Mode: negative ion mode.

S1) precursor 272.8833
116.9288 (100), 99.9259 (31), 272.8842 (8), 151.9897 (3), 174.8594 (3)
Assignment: Likely inorganic or metal-containing ion. It comes off at 17.0 min. Energy setting: 77.

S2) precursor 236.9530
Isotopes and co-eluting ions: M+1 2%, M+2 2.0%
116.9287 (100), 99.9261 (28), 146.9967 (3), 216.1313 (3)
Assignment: Likely inorganic or metal-containing ion. This scan alone may not settle the call. It comes off at 17.0 min. Energy setting: 77.

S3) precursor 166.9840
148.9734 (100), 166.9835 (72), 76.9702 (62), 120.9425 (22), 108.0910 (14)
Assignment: Likely inorganic or metal-containing ion. It comes off at 17.0 min. Energy setting: 77.

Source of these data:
Sample origin: Escherichia coli
Instrument: Thermo Orbitrap Exploris 240
Material: bacterial cell pellet
Time: 0 h
Treatment: untreated growth control
Strain: clinical isolate
Project: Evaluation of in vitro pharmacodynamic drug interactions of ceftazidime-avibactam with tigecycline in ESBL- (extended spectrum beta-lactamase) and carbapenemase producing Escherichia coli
